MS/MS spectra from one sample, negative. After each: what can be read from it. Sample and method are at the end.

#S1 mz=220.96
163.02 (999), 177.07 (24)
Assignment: The ion is C8H5Cl2O3-. The selected precursor is its M+2 isotope peak. Retention 2927 s. Collision energy 35.

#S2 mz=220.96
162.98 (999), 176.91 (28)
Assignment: Ion formula probably C8H5Cl2O3-. The selected precursor is its M+2 isotope peak. Retention 2930 s. Collision energy 35.

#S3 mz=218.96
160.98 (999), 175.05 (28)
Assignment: Ion formula probably C8H5Cl2O3-. Retention 2929 s. Collision energy 35.

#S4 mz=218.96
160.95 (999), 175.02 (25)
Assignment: The ion is C8H5Cl2O3-. Retention 2928 s. Collision energy 35.

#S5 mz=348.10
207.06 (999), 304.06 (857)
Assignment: [M-H]- of C16H19N3O4S; a weak lead is Ampicillin, CC1(C)SC2C(NC(=O)C(N)c3ccccc3)C(=O)N2C1C(=O)O or something close to it. This scan alone may not settle the call. Retention 2930 s. Collision energy 35.
Possible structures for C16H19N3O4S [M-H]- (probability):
Ampicillin, CC1(C)SC2C(NC(=O)C(N)c3ccccc3)C(=O)N2C1C(=O)O: 68%
Penicillin T, CC1(C)SC2C(NC(=O)Cc3ccc(N)cc3)C(=O)N2C1C(=O)O: 3%
not listed: 29%

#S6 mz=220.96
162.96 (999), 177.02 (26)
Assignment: The ion is C8H5Cl2O3-. The selected precursor is its M+2 isotope peak. Retention 2928 s. Collision energy 35.

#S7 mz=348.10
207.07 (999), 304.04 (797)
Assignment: Ion formula probably C16H18N3O4S-. This scan alone may not settle the call. Retention 2926 s. Collision energy 35.

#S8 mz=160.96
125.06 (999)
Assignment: Ion formula probably C6H3Cl2O-. Possibly formed in the source. Retention 2928 s. Collision energy 35.

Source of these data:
Listed for the study as a whole: Jatropha curcas, blank sample
Acquired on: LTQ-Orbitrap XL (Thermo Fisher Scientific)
Run details: isolate: KDRI2022_SE15_JC0002; tissue: fruit; dev stage: stage 2; organism: Jatropha curcas
Data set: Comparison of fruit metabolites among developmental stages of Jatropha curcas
